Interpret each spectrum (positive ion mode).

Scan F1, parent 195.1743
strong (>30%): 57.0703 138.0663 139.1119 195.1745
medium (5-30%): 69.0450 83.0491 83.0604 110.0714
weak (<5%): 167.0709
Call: Likely formula C13H22O ([M+H]+, ion C13H23O+). Observed at 18.4 min.

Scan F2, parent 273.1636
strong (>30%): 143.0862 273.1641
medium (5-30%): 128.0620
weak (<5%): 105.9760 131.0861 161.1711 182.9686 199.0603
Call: Tentative composition C21H21+. (p = 0.50). Observed at 18.4 min.
Peak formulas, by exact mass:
273.1641 = C21H21+ precursor
143.0862 = C11H11+
131.0861 = C10H11+
128.0620 = C10H8+•

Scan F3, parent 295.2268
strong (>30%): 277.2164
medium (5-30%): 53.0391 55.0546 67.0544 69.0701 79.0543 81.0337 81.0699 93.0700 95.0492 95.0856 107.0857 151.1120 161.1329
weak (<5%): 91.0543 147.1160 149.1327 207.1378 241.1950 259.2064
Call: A weak lead: FA 18:3;O, C18H30O3, [M+H]+. (p = 0.54). Observed at 18.4 min.
Peak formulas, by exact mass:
277.2164 = C18H29O2+ loss of H2O
161.1329 = C12H17+
151.1120 = C10H15O+
107.0857 = C8H11+
95.0856 = C7H11+
95.0492 = C6H7O+
93.0700 = C7H9+
81.0699 = C6H9+
81.0337 = C5H5O+
79.0543 = C6H7+
69.0701 = C5H9+
67.0544 = C5H7+
55.0546 = C4H7+
53.0391 = C4H5+

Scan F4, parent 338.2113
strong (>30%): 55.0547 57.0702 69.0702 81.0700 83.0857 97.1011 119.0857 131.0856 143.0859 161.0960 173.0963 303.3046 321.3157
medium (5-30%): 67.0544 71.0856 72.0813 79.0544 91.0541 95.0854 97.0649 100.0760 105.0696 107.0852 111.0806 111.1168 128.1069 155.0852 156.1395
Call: Small ions: 161.0960 C11H13O+, 143.0859 C11H11+, 131.0856 C10H11+, 128.1069 C7H14NO+, 119.0857 C9H11+, 111.1168 C8H15+, 111.0806 C7H11O+, 105.0696 C8H9+, 100.0760 C5H10NO+, 97.1011 C7H13+, 97.0649 C6H9O+, 95.0854 C7H11+, 91.0541 C7H7+, 83.0857 C6H11+, 81.0700 C6H9+, 79.0544 C6H7+, 72.0813 C4H10N+, 71.0856 C5H11+, 69.0702 C5H9+, 67.0544 C5H7+, 57.0702 C4H9+, 55.0547 C4H7+. Observed at 18.5 min.

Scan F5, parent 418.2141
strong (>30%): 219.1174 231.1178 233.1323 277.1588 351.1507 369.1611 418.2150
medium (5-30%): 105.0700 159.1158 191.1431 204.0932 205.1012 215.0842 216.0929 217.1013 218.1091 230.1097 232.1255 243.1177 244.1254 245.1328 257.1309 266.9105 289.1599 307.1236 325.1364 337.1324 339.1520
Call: Small ions: 105.0700 C8H9+. Ranked ion formulas (unconfirmed): C23H33NO4P+ 0.33. Observed at 18.5 min.

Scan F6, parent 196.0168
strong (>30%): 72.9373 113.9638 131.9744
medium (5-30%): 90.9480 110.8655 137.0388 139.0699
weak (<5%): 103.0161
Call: Reads as inorganic or metal-containing ion. (p = 0.80). Observed at 18.5 min.

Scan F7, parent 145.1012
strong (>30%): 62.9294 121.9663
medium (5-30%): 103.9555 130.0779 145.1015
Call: Tentative composition C11H13+. Possibly formed in the source. Some main peaks are unassigned, so the spectrum may be mixed. Observed at 18.7 min.

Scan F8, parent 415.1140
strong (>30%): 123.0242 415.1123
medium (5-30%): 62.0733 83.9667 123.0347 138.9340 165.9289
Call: Likely formula C26H16F2O3 ([M+H]+, ion C26H17F2O3+). Class: Benzene and substituted derivatives. This scan alone may not settle the call. (p = 0.76). Observed at 18.7 min.
Chance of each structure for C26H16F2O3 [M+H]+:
O=C(c1ccc(F)cc1)c1ccc(Oc2ccc(C(=O)c3ccc(F)cc3)cc2)cc1: 35%
O=C(c1ccc(Oc2ccc(C(=O)c3cccc(F)c3)cc2)cc1)c1cccc(F)c1: 4%
other: 61%
Peak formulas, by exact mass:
415.1123 = C26H17F2O3+ precursor
123.0242 = C7H4FO+

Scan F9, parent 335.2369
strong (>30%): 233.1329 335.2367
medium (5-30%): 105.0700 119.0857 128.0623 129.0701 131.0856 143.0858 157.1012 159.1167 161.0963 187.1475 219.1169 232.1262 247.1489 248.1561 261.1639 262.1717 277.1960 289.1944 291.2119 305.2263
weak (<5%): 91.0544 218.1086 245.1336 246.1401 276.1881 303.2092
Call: Tentative composition C24H31O+. This scan alone may not settle the call. (p = 0.78). Observed at 18.7 min.
Peak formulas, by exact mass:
335.2367 = C24H31O+ precursor
305.2263 = C23H29+ loss of CH2O
291.2119 = C22H27+ loss of C2H4O
277.1960 = C21H25+ loss of C3H6O
262.1717 = C20H22+•
261.1639 = C20H21+ loss of C4H10O
248.1561 = C19H20+•
247.1489 = C19H19+ loss of C5H12O
233.1329 = C18H17+
219.1169 = C17H15+
187.1475 = C14H19+
161.0963 = C11H13O+
159.1167 = C12H15+
157.1012 = C12H13+
143.0858 = C11H11+
131.0856 = C10H11+
129.0701 = C10H9+
128.0623 = C10H8+•
119.0857 = C9H11+
105.0700 = C8H9+
91.0544 = C7H7+

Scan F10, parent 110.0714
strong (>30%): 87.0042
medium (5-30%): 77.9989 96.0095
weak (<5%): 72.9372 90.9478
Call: Tentative composition C5H8N3+. This scan alone may not settle the call. Some main peaks are unassigned, so the spectrum may be mixed. Observed at 18.8 min.

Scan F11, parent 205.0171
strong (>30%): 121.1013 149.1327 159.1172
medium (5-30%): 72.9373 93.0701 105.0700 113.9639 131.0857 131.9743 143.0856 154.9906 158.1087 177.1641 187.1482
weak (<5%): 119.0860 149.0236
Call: Reads as inorganic or metal-containing ion. This scan alone may not settle the call. (p = 0.78). Observed at 18.8 min.

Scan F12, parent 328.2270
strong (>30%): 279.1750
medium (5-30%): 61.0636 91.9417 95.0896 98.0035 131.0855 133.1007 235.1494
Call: Likely formula C21H26O2 ([M+NH4]+, ion C21H30NO2+). (p = 0.80). Observed at 18.8 min.
Peak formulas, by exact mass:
279.1750 = C20H23O+ loss of CH7NO
235.1494 = C18H19+ loss of C3H11NO2
133.1007 = C10H13+
131.0855 = C10H11+

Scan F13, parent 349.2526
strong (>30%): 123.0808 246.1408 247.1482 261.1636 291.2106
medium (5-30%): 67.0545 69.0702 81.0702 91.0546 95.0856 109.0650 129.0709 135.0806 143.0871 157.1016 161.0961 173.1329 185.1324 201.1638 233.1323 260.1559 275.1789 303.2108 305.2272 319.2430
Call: Ion formula C25H33O+; adduct and structure open. This scan alone may not settle the call. (p = 0.93). Observed at 18.8 min.
Peak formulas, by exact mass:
319.2430 = C24H31+ loss of CH2O
305.2272 = C23H29+ loss of C2H4O
303.2108 = C23H27+ loss of C2H6O
291.2106 = C22H27+ loss of C3H6O
275.1789 = C21H23+ loss of C4H10O
261.1636 = C20H21+ loss of C5H12O
260.1559 = C20H20+•
247.1482 = C19H19+
246.1408 = C19H18+•
233.1323 = C18H17+
201.1638 = C15H21+
185.1324 = C14H17+
173.1329 = C13H17+
161.0961 = C11H13O+
157.1016 = C12H13+
135.0806 = C9H11O+
129.0709 = C10H9+
123.0808 = C8H11O+
109.0650 = C7H9O+
95.0856 = C7H11+
91.0546 = C7H7+
81.0702 = C6H9+
69.0702 = C5H9+
67.0545 = C5H7+

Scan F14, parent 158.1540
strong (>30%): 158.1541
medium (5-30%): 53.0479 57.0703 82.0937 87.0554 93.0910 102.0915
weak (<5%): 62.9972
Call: Likely formula C9H19NO ([M+H]+, ion C9H20NO+). Observed at 18.9 min.

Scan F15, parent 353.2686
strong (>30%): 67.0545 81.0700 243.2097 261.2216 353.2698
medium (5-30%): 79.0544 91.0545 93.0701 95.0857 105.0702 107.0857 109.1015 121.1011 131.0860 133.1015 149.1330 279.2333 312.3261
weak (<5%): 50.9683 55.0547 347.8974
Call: Probably MG 18:3, C21H36O4, as [M+H]+. (p = 0.89). Observed at 19.0 min.
Peak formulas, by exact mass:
353.2698 = C21H37O4+ precursor
261.2216 = C18H29O+ loss of C3H8O3
149.1330 = C11H17+
133.1015 = C10H13+
131.0860 = C10H11+
121.1011 = C9H13+
109.1015 = C8H13+
107.0857 = C8H11+
105.0702 = C8H9+
95.0857 = C7H11+
93.0701 = C7H9+
91.0545 = C7H7+
81.0700 = C6H9+
79.0544 = C6H7+
67.0545 = C5H7+
55.0547 = C4H7+

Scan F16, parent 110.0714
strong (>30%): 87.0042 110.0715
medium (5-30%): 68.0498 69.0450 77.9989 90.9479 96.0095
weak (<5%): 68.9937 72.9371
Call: Likely formula C5H7N3 ([M+H]+, ion C5H8N3+). Some main peaks are unassigned, so the spectrum may be mixed. Observed at 19.2 min.

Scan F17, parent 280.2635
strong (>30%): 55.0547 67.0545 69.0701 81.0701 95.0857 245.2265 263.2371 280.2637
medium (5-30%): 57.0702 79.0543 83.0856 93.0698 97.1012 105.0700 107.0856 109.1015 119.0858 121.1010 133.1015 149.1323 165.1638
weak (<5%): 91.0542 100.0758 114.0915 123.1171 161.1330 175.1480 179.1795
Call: A weak lead: FA 18:1;O amide, C18H35NO2, [M+H-H2O]+. (p = 0.83). Observed at 19.2 min.
Peak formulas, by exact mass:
280.2637 = C18H34NO+ precursor
263.2371 = C18H31O+ loss of NH3
245.2265 = C18H29+ loss of H2O + NH3
179.1795 = C13H23+
165.1638 = C12H21+
149.1323 = C11H17+
133.1015 = C10H13+
123.1171 = C9H15+
121.1010 = C9H13+
119.0858 = C9H11+
114.0915 = C6H12NO+
109.1015 = C8H13+
107.0856 = C8H11+
105.0700 = C8H9+
100.0758 = C5H10NO+
97.1012 = C7H13+
95.0857 = C7H11+
93.0698 = C7H9+
91.0542 = C7H7+
83.0856 = C6H11+
81.0701 = C6H9+
79.0543 = C6H7+
69.0701 = C5H9+
67.0545 = C5H7+
57.0702 = C4H9+
55.0547 = C4H7+

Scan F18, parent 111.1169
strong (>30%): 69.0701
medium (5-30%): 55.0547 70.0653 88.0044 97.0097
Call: Losses from the precursor: C3H6 to 69.0701, C4H8 to 55.0547. Small ions: 69.0701 C5H9+, 55.0547 C4H7+. Observed at 19.3 min.

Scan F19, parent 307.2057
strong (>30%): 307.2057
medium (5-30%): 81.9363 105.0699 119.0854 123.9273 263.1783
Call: Ion formula C22H27O+; adduct and structure open. This scan alone may not settle the call. (p = 0.97). Observed at 19.4 min.
Peak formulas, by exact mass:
307.2057 = C22H27O+ precursor
119.0854 = C9H11+
105.0699 = C8H9+

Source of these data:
Organism or sample type: Camellia sinensis
Instrument: Thermo Q-Exactive Focus
Run details: treatment: Liubao tea; material: dark tea leaves; time: 3 years storage; factory: Guangxi Zhuang Autonomous Region Wu Zhou Tea Factory
Data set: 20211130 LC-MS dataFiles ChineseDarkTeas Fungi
